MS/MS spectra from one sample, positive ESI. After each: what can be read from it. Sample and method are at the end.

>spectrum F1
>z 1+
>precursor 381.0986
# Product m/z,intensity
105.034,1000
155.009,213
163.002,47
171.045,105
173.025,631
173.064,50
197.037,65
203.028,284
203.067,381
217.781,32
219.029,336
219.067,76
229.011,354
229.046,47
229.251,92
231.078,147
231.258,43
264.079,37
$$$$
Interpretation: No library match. No confident formula. tR 197 s.

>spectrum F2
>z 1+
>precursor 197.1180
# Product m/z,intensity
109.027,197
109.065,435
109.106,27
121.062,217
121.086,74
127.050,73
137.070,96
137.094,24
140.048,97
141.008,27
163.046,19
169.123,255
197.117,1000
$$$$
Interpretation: C11H17O3+; most likely C11H16O3 as [M+H]+. No structure assigned. tR 206 s.
Peak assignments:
- 109.065 C7H9O+ (C4H8O2 lost)
- 121.086 C5H13O3+ (C6H4 lost)
- 169.123 C10H17O2+ (CO lost)
- 197.117 C11H17O3+ (precursor)

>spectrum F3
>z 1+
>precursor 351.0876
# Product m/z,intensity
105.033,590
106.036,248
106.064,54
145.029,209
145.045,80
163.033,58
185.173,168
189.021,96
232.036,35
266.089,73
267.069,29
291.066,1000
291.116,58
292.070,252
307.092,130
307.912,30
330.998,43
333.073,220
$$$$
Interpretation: Best ion formula, uncertain: C20H15O6+. tR 191 s.
Peak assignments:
- 105.033 C7H5O+
- 145.029 C9H5O2+
- 291.066 C18H11O4+ (C2H4O2 lost)
- 333.073 C20H13O5+ (H2O lost)
Ranked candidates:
- CC(=O)C1(O)Cc2c(O)c3c(c(O)c2C(O)C1)C(=O)c1ccccc1C3=O as [M+H-H2O]+ (8%)
- CC(=O)OC1C=CCc2c(O)c3c(c(O)c21)C(=O)c1ccccc1C3=O as [M+H]+ (4%)
- other (88%)

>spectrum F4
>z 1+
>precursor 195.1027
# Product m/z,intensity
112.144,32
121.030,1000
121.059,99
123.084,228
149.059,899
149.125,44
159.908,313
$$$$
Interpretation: C11H15O3+; most likely C11H14O3 as [M+H]+. No structure assigned. Much of the strong signal is not assigned to this ion. tR 230 s.

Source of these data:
Source: Salinispora mooreana
Instrument: 6520 Quadrupole Time-of-Flight LC/MS
Sample: strain: CNT_150; extract: ethyl acetate; medium: A1 medium; setting: isolation site: Fiji; time: day 7
Dataset: Salinispora chemotyping project
